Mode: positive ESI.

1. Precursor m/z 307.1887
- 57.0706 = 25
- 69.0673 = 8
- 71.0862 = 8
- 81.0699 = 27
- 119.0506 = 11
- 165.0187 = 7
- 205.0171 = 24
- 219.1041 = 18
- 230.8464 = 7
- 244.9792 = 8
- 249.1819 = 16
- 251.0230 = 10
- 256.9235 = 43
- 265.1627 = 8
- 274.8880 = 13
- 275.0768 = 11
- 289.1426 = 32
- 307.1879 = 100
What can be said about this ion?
Tentative composition C16H28NaO4+. This ion alone may not settle the call. Observed at 15.4 min.

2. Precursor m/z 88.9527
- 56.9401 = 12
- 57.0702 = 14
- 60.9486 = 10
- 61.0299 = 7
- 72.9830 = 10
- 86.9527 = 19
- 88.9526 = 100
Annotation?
Reads as inorganic or metal-containing ion. Estimated probability 0.80. Observed at 15.4 min.

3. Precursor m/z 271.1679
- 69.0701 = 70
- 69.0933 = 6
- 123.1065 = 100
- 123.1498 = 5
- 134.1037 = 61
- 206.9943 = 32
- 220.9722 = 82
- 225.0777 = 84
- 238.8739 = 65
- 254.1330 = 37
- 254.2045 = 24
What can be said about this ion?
Composition C16H24NaO2+; not identified further. This ion alone may not settle the call. Much of the strong signal is not assigned to this ion. Observed at 15.4 min.

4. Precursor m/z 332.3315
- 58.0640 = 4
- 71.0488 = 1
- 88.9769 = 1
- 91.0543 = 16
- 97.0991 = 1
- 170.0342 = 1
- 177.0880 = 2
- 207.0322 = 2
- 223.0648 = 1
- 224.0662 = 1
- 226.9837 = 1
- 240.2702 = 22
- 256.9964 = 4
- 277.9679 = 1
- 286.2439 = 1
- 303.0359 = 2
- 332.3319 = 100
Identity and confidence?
Composition C23H42N+; not identified further. This scan alone may not settle the call. Estimated probability 0.92. Observed at 15.3 min.
Peak assignments: 58.0640 = C3H8N+; 91.0543 = C7H7+; 240.2702 = C16H34N+; 332.3319 = C23H42N+ precursor

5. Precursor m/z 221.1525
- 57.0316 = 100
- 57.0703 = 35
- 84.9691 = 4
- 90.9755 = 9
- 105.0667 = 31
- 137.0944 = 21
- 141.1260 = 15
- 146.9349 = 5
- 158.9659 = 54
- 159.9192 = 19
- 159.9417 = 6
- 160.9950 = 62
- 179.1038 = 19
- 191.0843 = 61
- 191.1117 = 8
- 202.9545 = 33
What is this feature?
Tentative composition C12H22NaO2+. This ion alone may not settle the call. Much of the strong signal is not assigned to this ion. Observed at 15.5 min.

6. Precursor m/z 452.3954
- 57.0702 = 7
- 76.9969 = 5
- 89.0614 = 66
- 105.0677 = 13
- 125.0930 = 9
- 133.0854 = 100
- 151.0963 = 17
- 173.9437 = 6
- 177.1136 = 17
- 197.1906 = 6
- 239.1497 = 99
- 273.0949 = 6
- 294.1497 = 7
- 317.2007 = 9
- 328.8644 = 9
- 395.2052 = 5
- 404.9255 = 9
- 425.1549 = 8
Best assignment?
Tentatively CCCCCCCCCCCCCCOCCOCCOCCOCCOCCO or a related isomer (C24H50O6, [M+NH4]+). This scan alone may not settle the call. Estimated probability 0.65. Observed at 15.5 min.
Peak assignments: 57.0702 = C4H9+; 151.0963 = C6H15O4+; 197.1906 = C13H25O+; 239.1497 = C10H23O6+
Structure candidates for C24H50O6 [M+NH4]+, most likely first: CCCCCCCCCCCCCCOCCOCCOCCOCCOCCO: 0.65; something else: 0.35

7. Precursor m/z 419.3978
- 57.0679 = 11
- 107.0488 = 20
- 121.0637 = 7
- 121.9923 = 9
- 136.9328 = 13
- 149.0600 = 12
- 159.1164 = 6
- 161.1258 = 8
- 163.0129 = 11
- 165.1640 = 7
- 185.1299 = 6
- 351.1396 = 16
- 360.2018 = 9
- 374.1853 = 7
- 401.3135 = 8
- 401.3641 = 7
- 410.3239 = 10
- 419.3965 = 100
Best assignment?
Not annotated. Observed at 15.3 min.

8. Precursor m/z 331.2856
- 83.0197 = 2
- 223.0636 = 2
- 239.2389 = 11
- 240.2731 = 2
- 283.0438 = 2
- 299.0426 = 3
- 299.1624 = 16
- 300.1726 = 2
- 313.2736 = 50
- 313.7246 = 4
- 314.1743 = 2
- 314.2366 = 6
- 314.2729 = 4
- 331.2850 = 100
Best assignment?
Likely formula C19H38O4 ([M+H]+, ion C19H39O4+). Estimated probability 0.87. Observed at 15.4 min.
Peak assignments: 239.2389 = C16H31O+; 313.2736 = C19H37O3+; 331.2850 = C19H39O4+ precursor

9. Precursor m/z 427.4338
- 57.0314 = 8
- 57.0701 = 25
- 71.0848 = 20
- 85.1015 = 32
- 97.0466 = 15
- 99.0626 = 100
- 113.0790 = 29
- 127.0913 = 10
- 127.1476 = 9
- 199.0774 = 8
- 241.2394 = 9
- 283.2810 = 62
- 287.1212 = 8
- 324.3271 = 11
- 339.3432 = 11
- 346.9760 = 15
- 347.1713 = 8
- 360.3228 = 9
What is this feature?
No confident match or formula. Observed at 15.5 min.

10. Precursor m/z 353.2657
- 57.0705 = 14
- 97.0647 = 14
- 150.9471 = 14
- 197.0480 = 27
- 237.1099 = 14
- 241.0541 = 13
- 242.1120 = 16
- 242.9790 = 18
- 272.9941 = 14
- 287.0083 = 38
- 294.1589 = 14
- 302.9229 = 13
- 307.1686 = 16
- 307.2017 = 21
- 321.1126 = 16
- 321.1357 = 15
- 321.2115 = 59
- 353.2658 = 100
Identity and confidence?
Tentative composition C19H38NaO4+. This ion alone may not settle the call. Much of the strong signal is not assigned to this ion. Observed at 15.2 min.

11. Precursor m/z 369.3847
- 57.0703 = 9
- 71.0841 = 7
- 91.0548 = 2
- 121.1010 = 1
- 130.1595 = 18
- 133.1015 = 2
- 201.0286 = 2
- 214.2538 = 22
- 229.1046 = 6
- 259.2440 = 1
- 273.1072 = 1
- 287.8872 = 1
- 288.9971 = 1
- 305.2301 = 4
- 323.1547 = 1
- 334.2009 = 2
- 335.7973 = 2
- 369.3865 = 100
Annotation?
Tentative composition C23H49N2O+. This scan alone may not settle the call. Estimated probability 0.90. Observed at 15.4 min.
Peak assignments: 57.0703 = C4H9+; 91.0548 = C7H7+; 121.1010 = C9H13+; 130.1595 = C8H20N+; 133.1015 = C10H13+; 214.2538 = C14H32N+; 369.3865 = C23H49N2O+ precursor

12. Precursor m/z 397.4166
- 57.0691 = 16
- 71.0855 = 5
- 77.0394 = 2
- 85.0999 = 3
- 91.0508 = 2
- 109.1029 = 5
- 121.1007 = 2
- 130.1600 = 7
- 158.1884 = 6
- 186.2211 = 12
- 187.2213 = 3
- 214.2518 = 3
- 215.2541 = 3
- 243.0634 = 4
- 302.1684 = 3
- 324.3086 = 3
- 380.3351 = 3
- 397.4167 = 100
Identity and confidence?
Likely formula C25H52N2O ([M+H]+, ion C25H53N2O+). Estimated probability 0.81. Observed at 15.2 min.
Peak assignments: 57.0691 = C4H9+; 71.0855 = C5H11+; 77.0394 = C6H5+; 121.1007 = C9H13+; 130.1600 = C8H20N+; 186.2211 = C12H28N+; 214.2518 = C14H32N+; 397.4167 = C25H53N2O+ precursor
Structure candidates for C25H52N2O [M+H]+, most likely first: 1,3-didodecylurea, CCCCCCCCCCCCNC(=O)NCCCCCCCCCCCC: 0.30; 22-methyltricosylurea, CC(C)CCCCCCCCCCCCCCCCCCCCCNC(N)=O: 0.15; tetracosylurea, CCCCCCCCCCCCCCCCCCCCCCCCNC(N)=O: 0.11; 1-decyl-3-tetradecylurea, CCCCCCCCCCCCCCNC(=O)NCCCCCCCCCC: 0.07; something else: 0.37

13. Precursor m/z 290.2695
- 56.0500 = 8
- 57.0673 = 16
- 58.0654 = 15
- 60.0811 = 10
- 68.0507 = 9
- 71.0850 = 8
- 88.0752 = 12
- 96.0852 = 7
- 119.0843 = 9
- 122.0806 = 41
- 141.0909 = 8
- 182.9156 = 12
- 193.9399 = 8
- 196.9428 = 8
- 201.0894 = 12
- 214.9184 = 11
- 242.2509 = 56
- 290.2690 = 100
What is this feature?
Tentative composition C16H36NO3+. Observed at 15.5 min.

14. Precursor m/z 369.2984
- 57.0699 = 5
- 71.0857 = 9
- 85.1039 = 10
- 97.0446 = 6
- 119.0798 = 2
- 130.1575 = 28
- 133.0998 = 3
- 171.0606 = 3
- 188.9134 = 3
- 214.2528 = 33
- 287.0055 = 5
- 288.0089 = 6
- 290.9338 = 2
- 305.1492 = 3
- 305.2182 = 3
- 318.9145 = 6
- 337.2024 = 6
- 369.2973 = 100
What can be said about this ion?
No annotation. Observed at 15.3 min.

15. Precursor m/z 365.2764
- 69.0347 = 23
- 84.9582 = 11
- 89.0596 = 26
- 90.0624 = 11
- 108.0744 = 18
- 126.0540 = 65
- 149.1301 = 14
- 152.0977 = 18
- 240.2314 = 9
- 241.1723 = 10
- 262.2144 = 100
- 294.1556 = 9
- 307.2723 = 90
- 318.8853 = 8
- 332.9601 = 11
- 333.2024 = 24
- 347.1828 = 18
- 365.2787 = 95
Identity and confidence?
Tentatively Lauramidopropyl betaine, CCCCCCCCCCCC(=O)NCCC[N+](C)(C)CC(=O)[O-] or a related isomer (C19H38N2O3, [M+Na]+). This scan alone may not settle the call. Estimated probability 0.61. Observed at 15.1 min.
Peak assignments: 69.0347 = C4H5O+; 240.2314 = C15H30NO+; 262.2144 = C15H29NNaO+; 307.2723 = C17H36N2NaO+; 365.2787 = C19H38N2NaO3+ precursor
Structure candidates for C19H38N2O3 [M+Na]+, most likely first: Lauramidopropyl betaine, CCCCCCCCCCCC(=O)NCCC[N+](C)(C)CC(=O)[O-]: 0.30; something else: 0.70

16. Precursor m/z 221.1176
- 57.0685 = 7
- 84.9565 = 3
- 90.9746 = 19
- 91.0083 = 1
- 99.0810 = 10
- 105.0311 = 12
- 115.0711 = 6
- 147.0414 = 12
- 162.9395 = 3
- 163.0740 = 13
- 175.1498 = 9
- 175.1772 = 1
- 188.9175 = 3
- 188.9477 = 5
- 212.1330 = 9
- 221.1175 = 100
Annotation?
Tentative composition C13H17O3+. This spectrum alone may not be enough to confirm it. Observed at 15.4 min.

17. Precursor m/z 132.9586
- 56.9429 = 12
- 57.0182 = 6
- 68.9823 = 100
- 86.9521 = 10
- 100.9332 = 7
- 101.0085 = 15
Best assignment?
Reads as inorganic or metal-containing ion. Estimated probability 0.80. Observed at 15.2 min.

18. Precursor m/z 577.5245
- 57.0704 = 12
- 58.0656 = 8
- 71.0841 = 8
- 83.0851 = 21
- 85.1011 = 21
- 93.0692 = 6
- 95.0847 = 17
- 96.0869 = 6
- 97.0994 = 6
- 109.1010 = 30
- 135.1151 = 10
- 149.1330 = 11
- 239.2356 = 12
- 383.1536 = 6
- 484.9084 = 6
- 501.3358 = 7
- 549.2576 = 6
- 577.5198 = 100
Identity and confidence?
Tentative composition C37H69O4+. Observed at 15.5 min.
Peak assignments: 57.0704 = C4H9+; 83.0851 = C6H11+; 85.1011 = C6H13+; 93.0692 = C7H9+; 95.0847 = C7H11+; 109.1010 = C8H13+; 149.1330 = C11H17+; 239.2356 = C16H31O+; 577.5198 = C37H69O4+ precursor

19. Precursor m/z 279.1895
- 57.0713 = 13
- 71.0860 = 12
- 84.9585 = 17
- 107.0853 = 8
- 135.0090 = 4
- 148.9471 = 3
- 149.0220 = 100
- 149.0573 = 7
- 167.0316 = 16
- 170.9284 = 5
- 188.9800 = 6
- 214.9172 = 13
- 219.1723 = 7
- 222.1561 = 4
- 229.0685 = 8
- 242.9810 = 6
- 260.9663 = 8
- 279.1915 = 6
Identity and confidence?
No annotation. Observed at 15.5 min.

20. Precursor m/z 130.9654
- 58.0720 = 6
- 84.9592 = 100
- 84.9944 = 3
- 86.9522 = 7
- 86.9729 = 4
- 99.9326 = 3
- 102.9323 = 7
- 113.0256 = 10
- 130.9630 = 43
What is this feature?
Reads as inorganic or metal-containing ion. This scan alone may not settle the call. Estimated probability 0.66. Observed at 15.2 min.

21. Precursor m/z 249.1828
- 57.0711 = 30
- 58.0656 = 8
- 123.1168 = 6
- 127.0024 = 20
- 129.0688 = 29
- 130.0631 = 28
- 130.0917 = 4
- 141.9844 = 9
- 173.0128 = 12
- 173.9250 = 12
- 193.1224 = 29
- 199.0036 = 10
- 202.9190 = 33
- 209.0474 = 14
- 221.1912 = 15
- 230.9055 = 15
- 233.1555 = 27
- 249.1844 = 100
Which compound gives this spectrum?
Unassigned. Observed at 15.3 min.

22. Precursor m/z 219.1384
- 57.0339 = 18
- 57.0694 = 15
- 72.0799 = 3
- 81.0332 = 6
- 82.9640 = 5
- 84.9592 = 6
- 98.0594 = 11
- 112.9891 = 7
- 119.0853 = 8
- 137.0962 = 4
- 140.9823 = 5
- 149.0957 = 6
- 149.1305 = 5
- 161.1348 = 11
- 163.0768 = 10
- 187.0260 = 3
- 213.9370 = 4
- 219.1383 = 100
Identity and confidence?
Likely formula C14H18O2 ([M+H]+, ion C14H19O2+). Estimated probability 0.81. Observed at 15.3 min.
Peak assignments: 57.0339 = C3H5O+; 57.0694 = C4H9+; 81.0332 = C5H5O+; 119.0853 = C9H11+; 137.0962 = C9H13O+; 149.0957 = C10H13O+; 163.0768 = C10H11O2+; 219.1383 = C14H19O2+ precursor

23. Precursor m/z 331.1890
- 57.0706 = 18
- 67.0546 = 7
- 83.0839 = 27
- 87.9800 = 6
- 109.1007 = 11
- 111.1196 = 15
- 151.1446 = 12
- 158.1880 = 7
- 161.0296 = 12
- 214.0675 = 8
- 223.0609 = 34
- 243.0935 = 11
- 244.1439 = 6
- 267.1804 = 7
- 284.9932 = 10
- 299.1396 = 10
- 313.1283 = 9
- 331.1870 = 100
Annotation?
Tentative composition C18H28NaO4+. Observed at 15.3 min.

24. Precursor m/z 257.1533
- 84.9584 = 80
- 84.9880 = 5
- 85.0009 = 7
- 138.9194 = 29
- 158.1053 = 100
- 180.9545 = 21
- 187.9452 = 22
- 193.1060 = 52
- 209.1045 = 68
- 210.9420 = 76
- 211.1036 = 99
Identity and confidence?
Tentative composition C15H22NaO2+. This ion alone may not settle the call. Much of the strong signal is not assigned to this ion. Observed at 15.3 min.

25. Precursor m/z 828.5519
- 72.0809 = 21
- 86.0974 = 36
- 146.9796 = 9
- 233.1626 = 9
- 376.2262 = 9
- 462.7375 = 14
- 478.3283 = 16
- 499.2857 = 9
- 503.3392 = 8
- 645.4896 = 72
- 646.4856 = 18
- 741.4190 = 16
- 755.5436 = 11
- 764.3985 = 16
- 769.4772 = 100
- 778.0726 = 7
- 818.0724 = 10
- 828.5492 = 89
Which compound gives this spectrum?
Tentatively the lipid PC 38:6 (C46H80NO8P, [M+Na]+). Estimated probability 0.58. Observed at 15.4 min.
Peak assignments: 72.0809 = C4H10N+; 86.0974 = C5H12N+; 499.2857 = C26H44O7P+; 769.4772 = C43H71NaO8P+; 828.5492 = C46H80NNaO8P+ precursor

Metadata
Instrument: 6545 Q-TOF LC/MS
This injection: run type: blank
Title: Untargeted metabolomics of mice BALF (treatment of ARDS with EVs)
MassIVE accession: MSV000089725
